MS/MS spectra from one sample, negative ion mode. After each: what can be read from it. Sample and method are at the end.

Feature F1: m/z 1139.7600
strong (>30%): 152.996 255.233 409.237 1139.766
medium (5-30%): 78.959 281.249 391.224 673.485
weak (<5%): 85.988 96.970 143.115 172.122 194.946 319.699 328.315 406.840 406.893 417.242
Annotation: Best ion formula, uncertain: C59H113O16P2-. (p = 0.52).
Annotated peaks: 78.959 O3P- | 96.970 H2O4P- | 152.996 C3H6O5P- | 255.233 C16H31O2- | 281.249 C18H33O2- | 391.224 C19H36O6P- | 417.242 C21H38O6P- | 673.485 C37H70O8P-
Chance of each structure for C59H114O16P2 [M-H]-: CCCCCCCCC=CCCCCCCCC(=O)OC(COC(=O)CCCCCCCCCCCCCCC)COP(=O)(O)OCC(O)COP(=O)(O)OCC(O)COC(=O)CCCCCCCCCCCCCCC 15% | CCCCCCCCC=CCCCCCCCC(=O)OCC(COP(=O)(O)OCC(O)COP(=O)(O)OCC(O)COC(=O)CCCCCCCCCCCCCCC)OC(=O)CCCCCCCCCCCCCCC 5% | something else 80%

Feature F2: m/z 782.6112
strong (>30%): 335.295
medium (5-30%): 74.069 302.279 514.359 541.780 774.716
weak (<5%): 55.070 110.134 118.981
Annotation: Probably PE O-40:3, C45H86NO7P, as [M-H]-. (p = 0.81).
Annotated peaks: 335.295 C22H39O2-

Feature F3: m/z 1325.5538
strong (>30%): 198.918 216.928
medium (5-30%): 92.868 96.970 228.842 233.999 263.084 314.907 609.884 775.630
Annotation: Probably not a sample metabolite as such: salt cluster ion, CH24NO44P10Na8K2-. (p = 0.56).

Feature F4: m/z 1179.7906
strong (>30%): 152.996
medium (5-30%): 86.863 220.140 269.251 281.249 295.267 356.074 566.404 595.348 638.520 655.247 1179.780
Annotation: Tentatively the lipid PI 60:11 (C69H113O13P, [M-H]-). (p = 0.56).
Annotated peaks: 152.996 C3H6O5P- | 281.249 C18H33O2- | 1179.780 C69H112O13P- precursor

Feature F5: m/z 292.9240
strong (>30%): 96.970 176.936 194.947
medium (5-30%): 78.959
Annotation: Reads as inorganic or metal-containing ion. (p = 0.80).

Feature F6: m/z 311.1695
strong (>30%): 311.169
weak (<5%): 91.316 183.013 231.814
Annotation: Best ion formula, uncertain: C17H27O3S-. This scan alone may not settle the call.

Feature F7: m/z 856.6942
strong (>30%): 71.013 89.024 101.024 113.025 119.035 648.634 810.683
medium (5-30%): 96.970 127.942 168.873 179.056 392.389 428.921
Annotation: Tentatively the lipid HexCer 42:1;O2 (C48H93NO8, [M+HCOO]-). (p = 0.61).
Annotated peaks: 71.013 C3H3O2- | 89.024 C3H5O3- | 101.024 C4H5O3- | 113.025 C5H5O3- | 119.035 C4H7O4- | 179.056 C6H11O6- | 392.389 C26H50NO- | 810.683 C48H92NO8- loss of CH2O2

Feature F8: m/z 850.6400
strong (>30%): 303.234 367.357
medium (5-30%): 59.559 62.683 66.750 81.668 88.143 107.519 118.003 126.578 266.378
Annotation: Tentatively the lipid PE 44:4 (C49H90NO8P, [M-H]-). (p = 0.68).
Annotated peaks: 303.234 C20H31O2- | 367.357 C24H47O2-

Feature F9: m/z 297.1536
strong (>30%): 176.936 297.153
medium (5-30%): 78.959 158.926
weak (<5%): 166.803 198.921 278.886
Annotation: Reads as inorganic or metal-containing ion. (p = 0.80).

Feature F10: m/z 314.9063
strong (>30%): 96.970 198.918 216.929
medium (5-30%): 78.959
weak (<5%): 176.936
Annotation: Reads as inorganic or metal-containing ion. (p = 0.80).

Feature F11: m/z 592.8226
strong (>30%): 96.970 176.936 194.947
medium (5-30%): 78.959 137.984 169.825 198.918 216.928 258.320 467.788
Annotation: Reads as inorganic or metal-containing ion. (p = 0.80).

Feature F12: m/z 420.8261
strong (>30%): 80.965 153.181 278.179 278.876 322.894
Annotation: Best ion formula, uncertain: C10H4Cl3O6S3-.

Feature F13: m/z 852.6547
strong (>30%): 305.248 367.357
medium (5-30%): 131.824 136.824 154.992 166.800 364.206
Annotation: Tentatively the lipid PE 44:3 (C49H92NO8P, [M-H]-). (p = 0.56).
Annotated peaks: 305.248 C20H33O2- | 367.357 C24H47O2-

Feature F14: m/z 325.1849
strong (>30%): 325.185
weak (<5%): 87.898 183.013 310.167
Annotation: Best ion formula, uncertain: C18H29O3S-.

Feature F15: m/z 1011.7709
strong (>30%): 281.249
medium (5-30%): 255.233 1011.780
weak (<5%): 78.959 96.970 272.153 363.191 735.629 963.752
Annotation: C58H108O11P-; most likely C58H109O11P as [M-H]-. No structure assigned. (p = 0.81).
Annotated peaks: 255.233 C16H31O2- | 281.249 C18H33O2-
Chance of each structure for C58H109O11P [M-H]-: CCCCCCCCC=CCCCCCCCC(=O)OCC(COP(=O)(O)OCC(CO)OC(=O)CCCCCCCCCCCCCCC)OC(=O)CCCCCCCC=CCCCCCCCC 14% | CCCCCCCCC=CCCCCCCCC(=O)OCC(COP(=O)(O)OCC(O)COC(=O)CCCCCCCCCCCCCCC)OC(=O)CCCCCCCC=CCCCCCCCC 11% | CCCCCCCCC=CCCCCCCCC(=O)OC(CO)COP(=O)(O)OCC(COC(=O)CCCCCCCCCCCCCCC)OC(=O)CCCCCCCC=CCCCCCCCC 5% | something else 70%

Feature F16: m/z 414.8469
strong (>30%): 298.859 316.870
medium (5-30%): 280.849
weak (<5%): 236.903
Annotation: Reads as inorganic or metal-containing ion. (p = 0.80).

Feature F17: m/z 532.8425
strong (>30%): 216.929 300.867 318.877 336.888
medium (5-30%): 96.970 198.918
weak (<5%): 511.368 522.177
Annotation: Reads as inorganic or metal-containing ion. (p = 0.80).

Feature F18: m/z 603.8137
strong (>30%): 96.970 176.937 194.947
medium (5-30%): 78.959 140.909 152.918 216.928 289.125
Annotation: Reads as inorganic or metal-containing ion. (p = 0.80).

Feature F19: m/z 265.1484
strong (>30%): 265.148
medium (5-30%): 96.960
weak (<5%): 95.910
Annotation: C12H25O4S-; most likely C12H26O4S as [M-H]-. No structure assigned. This scan alone may not settle the call. (p = 0.84).
Annotated peaks: 96.960 HO4S- loss of C12H24 | 265.148 C12H25O4S- precursor
Chance of each structure for C12H26O4S [M-H]-: Dodecyl sulfate, CCCCCCCCCCCCOS(=O)(=O)O 26% | dodecan-5-yl hydrogen sulfate, CCCCCCCC(CCCC)OS(=O)(=O)O 3% | dodecan-4-yl hydrogen sulfate, CCCCCCCCC(CCC)OS(=O)(=O)O 3% | something else 68%

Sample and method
Species: Homo sapiens
Mass spectrometer: Thermo Q Exactive Orbitrap
Method: negative polarity, reversed-phase C18
Extract: butanol-methanol (1:1)
Strain: LNCaP AI
Material: LNCaP AI cells
Sample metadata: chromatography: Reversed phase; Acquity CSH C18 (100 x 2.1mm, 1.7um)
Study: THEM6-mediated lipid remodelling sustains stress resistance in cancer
